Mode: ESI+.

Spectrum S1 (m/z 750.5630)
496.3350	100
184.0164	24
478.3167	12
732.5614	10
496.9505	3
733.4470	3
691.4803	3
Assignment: Tentative composition C40H81NO9P+. This scan alone may not settle the call. RT = 32.0 min

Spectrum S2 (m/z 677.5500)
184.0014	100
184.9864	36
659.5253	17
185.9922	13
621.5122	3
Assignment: Tentative composition C43H74NaO4+. Another ion of the same compound would help confirm this. Much of the strong signal is not assigned to this ion. RT = 32.0 min

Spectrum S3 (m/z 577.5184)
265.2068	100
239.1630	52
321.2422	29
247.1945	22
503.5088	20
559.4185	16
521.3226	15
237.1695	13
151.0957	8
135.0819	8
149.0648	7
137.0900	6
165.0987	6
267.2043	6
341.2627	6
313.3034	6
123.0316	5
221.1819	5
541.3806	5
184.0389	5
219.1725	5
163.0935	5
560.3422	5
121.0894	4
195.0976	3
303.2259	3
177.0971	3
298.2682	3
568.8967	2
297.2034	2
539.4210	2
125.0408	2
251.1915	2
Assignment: Tentative composition C37H69O4+. This scan alone may not settle the call. RT = 32.1 min

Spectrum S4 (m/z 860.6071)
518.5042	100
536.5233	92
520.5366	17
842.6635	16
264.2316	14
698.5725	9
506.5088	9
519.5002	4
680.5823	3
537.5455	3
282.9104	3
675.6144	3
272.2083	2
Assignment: Ion formula C46H86NO13+; adduct and structure open. This scan alone may not settle the call. RT = 32.2 min

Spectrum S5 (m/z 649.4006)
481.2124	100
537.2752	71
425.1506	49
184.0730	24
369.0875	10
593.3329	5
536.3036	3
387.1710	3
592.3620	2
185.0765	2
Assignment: Formula candidates: C40H58O5P+, score 0.38. RT = 32.3 min

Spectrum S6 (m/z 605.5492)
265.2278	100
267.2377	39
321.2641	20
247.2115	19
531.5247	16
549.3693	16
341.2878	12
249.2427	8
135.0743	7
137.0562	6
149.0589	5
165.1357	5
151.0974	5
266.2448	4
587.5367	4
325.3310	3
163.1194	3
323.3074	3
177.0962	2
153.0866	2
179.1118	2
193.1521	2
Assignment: Ion formula C39H73O4+; adduct and structure open. This scan alone may not settle the call. Much of the strong signal is not assigned to this ion. RT = 32.3 min

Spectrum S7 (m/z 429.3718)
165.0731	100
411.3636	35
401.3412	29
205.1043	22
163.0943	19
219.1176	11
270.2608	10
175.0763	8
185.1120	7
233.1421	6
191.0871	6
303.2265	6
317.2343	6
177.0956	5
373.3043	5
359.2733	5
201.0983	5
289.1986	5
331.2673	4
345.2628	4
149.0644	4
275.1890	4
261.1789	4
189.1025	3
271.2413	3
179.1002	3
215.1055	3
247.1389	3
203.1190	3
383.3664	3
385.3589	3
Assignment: Tentative composition C29H49O2+. Much of the strong signal is not assigned to this ion. RT = 32.4 min

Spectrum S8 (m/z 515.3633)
403.2390	100	C24H36O3P+ loss of C8H16
459.3018	37	C28H44O3P+ loss of C4H8
347.1766	11	C20H28O3P+ loss of C12H24
515.3644	5	C32H52O3P+ precursor
Assignment: [M+H]+ of C32H51O3P; a weak lead is Irgafos 38, CCOP(Oc1c(C)cc(C(C)(C)C)cc1C(C)(C)C)Oc1c(C)cc(C(C)(C)C)cc1C(C)(C)C or something close to it. (p = 0.52). RT = 32.4 min.
Candidates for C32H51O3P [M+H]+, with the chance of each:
  21% Irgafos 38, CCOP(Oc1c(C)cc(C(C)(C)C)cc1C(C)(C)C)Oc1c(C)cc(C(C)(C)C)cc1C(C)(C)C
  7% CCCCOP(Oc1ccc(C(C)(C)C)cc1C(C)(C)C)Oc1ccc(C(C)(C)C)cc1C(C)(C)C (in silico)
  7% tert-butyl bis(2,4-ditert-butylphenyl) phosphite, CC(C)(C)OP(Oc1ccc(C(C)(C)C)cc1C(C)(C)C)Oc1ccc(C(C)(C)C)cc1C(C)(C)C
  65% none of these

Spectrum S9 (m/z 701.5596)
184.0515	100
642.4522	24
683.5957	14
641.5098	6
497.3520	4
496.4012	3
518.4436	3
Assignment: Ion C39H78N2O6P+, likely [M+H]+ of C39H77N2O6P; structure open. Class: Sphingolipids. (p = 0.85). RT = 32.5 min

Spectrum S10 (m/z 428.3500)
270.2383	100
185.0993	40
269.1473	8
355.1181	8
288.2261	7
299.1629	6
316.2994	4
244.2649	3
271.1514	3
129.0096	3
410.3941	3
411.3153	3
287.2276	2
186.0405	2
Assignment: Tentative composition C28H46NO2+. This scan alone may not settle the call. Much of the strong signal is not assigned to this ion. RT = 32.5 min

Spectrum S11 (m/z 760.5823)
184.0283	100	C8H9O3P+•
606.5781	76
506.4484	31
619.5583	27
742.6156	18
575.5555	15
743.5717	7
605.6047	6
522.3706	4
607.3760	3
507.4340	2
496.3582	2
Assignment: Probably PE 37:1, C42H82NO8P, as [M+H]+. (p = 0.74). RT = 32.6 min

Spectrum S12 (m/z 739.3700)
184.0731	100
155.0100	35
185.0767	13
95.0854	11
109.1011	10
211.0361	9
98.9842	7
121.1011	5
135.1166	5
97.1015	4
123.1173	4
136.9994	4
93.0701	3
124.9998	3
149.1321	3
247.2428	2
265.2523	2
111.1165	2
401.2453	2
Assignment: Fragments with one fitting formula: 135.1166 C10H15+, 121.1011 C9H13+, 109.1011 C8H13+, 95.0854 C7H11+. RT = 32.6 min

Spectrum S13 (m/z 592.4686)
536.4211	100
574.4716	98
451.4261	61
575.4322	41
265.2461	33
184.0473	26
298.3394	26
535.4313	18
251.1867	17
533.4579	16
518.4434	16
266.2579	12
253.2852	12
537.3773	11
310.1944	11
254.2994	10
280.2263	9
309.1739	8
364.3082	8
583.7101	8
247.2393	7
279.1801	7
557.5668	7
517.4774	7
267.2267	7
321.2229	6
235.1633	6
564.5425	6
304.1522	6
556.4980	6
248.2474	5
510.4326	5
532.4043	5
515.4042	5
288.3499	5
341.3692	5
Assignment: Ion formula C32H67NO6P+; adduct and structure open. This scan alone may not settle the call. RT = 32.7 min

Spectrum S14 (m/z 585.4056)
473.2809	100	C28H42O4P+ loss of C8H16
529.3431	28	C32H50O4P+ loss of C4H8
417.2180	20	C24H34O4P+ loss of C12H24
585.4055	3	C36H58O4P+ precursor
Assignment: Tentative composition C36H58O4P+. Class: Benzene and substituted derivatives. (p = 0.60). RT = 32.8 min

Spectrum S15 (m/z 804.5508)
184.0236	100	C7H6NO5+
605.5720	60
619.5867	15
786.5988	6
Assignment: Tentative composition C46H79NO8P+. This scan alone may not settle the call. (p = 0.69). RT = 32.9 min

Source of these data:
Source: Homo sapiens
Instrument: LTQ Orbitrap Velos
Preparation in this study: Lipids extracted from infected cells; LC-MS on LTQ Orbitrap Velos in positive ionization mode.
Dose: MOI 5
Time: 60 h post-infection
Strain: 2B4
Treatment: icSARS-CoV infection
Material: cells
Method: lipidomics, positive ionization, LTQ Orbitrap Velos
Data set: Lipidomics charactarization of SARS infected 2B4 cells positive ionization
